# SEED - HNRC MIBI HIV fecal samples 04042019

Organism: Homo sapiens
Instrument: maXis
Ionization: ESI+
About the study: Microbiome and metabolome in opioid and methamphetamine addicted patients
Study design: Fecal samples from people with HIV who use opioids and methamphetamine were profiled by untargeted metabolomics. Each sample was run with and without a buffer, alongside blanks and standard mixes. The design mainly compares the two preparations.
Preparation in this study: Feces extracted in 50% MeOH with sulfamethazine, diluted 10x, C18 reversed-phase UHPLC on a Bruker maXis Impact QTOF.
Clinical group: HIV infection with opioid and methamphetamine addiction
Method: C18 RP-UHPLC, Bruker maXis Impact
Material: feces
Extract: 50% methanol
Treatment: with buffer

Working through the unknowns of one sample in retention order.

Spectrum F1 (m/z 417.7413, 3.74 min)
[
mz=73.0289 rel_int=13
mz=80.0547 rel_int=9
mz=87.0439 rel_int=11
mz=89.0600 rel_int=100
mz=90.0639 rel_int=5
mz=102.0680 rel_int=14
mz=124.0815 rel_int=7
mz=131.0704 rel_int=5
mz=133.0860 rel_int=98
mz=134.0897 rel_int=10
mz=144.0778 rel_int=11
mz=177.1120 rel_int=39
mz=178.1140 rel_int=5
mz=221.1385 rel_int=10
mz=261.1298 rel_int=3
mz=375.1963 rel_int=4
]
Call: By mass alone: 133.0860 C6H13O3+, 131.0704 C6H11O3+, 89.0600 C4H9O2+, 87.0439 C4H7O2+, 73.0289 C3H5O2+.

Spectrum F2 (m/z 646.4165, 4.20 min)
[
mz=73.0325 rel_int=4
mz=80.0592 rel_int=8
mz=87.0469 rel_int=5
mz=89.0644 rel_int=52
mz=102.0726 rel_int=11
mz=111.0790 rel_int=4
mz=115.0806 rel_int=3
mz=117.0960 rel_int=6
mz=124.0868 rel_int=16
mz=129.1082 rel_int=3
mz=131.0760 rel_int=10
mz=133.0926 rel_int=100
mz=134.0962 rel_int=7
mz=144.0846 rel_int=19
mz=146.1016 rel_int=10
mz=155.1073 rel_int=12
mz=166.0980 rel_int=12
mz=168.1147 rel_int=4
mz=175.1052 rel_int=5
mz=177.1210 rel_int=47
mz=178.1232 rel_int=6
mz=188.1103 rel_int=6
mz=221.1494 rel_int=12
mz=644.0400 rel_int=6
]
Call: By mass alone: 166.0980 C8H12N3O+, 155.1073 C9H15O2+, 124.0868 C6H10N3+.

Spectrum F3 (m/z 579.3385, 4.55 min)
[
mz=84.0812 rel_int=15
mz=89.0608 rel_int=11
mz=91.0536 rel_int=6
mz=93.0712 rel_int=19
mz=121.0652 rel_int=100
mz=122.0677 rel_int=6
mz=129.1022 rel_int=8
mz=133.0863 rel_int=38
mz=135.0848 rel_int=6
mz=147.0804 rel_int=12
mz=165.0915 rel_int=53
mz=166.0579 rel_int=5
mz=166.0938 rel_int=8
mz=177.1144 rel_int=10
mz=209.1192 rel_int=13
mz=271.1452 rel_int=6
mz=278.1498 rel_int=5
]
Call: By mass alone: 133.0863 C6H13O3+, 121.0652 C8H9O+, 84.0812 C5H10N+.

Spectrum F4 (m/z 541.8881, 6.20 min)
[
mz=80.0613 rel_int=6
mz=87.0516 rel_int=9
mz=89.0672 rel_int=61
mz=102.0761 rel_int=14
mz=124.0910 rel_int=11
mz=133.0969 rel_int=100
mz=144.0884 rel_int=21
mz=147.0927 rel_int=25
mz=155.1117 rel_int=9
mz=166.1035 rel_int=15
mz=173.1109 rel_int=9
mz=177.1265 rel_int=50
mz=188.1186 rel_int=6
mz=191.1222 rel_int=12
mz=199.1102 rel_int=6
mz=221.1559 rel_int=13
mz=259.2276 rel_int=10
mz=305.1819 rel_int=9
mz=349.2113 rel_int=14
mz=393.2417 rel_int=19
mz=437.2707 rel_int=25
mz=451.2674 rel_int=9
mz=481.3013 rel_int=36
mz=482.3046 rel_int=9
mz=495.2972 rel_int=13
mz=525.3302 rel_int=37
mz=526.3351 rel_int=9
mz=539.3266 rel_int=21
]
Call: By mass alone: 133.0969 C5H13N2O2+.

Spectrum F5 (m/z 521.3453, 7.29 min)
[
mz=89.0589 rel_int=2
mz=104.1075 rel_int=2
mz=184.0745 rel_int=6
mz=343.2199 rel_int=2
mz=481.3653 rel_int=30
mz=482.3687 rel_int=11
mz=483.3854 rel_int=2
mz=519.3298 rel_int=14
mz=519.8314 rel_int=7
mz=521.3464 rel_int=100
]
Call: Best ion formula, uncertain: C28H50NaO7+. This ion alone may not settle the call.

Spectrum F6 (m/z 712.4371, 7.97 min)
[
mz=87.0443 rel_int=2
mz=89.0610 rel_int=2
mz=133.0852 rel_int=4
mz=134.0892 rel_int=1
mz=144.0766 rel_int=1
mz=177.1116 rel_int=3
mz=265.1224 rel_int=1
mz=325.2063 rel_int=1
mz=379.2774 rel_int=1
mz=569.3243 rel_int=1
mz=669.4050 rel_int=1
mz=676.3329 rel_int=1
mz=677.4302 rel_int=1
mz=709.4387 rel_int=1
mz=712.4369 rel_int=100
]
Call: By mass alone: 144.0766 C5H10N3O2+, 87.0443 C4H7O2+.

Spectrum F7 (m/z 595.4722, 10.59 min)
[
mz=175.1108 rel_int=3
mz=193.1234 rel_int=6 annotation=C12H17O2+
mz=201.0906 rel_int=5 annotation=C13H13O2+
mz=231.1373 rel_int=4
mz=233.1597 rel_int=3
mz=243.1396 rel_int=3
mz=271.1681 rel_int=6
mz=295.2045 rel_int=5
mz=313.2159 rel_int=100 annotation=C21H29O2+
mz=314.2197 rel_int=22
]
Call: Best ion formula, uncertain: C39H63O4+.
